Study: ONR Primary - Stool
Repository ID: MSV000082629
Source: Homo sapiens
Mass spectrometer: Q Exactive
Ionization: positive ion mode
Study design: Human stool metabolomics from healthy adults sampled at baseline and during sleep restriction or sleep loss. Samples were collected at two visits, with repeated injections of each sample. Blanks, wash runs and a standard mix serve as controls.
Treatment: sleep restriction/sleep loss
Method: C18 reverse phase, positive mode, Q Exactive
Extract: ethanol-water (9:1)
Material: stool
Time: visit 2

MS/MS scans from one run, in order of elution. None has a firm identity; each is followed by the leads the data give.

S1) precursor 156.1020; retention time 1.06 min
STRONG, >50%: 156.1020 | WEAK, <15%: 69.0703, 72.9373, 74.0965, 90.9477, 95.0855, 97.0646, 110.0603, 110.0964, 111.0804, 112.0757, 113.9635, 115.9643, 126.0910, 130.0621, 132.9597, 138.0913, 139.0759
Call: Likely formula C8H13NO2 ([M+H]+, ion C8H14NO2+). Estimated probability 0.74.
Chance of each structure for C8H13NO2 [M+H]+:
Bemegride, CCC1(C)CC(=O)NC(=O)C1 (0.10)
something else (0.90)
Peak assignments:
69.0703 C5H9+
74.0965 C4H12N+
95.0855 C7H11+
97.0646 C6H9O+
110.0603 C6H8NO+
110.0964 C7H12N+
111.0804 C7H11O+
112.0757 C6H10NO+
126.0910 C7H12NO+
138.0913 C8H12NO+
139.0759 C8H11O2+
156.1020 C8H14NO2+ precursor

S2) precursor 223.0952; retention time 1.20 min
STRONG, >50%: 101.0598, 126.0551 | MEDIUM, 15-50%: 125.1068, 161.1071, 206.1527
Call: Fragments with one fitting formula: 101.0598 C5H9O2+.

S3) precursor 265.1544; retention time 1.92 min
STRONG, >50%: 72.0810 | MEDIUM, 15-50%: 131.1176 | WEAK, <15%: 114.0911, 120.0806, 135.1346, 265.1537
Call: [M+H]+ of C14H20N2O3; a weak lead is Valylphenylalanine, CC(C)C(N)C(=O)NC(Cc1ccccc1)C(=O)O or something close to it. Likely class: Carboxylic acids and derivatives. Estimated probability 0.53.
Chance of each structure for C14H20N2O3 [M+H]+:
Valylphenylalanine, CC(C)C(N)C(=O)NC(Cc1ccccc1)C(=O)O (0.49)
something else (0.51)
Peak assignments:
72.0810 C4H10N+
114.0911 C6H12NO+
120.0806 C8H10N+
131.1176 C6H15N2O+
265.1537 C14H21N2O3+ precursor
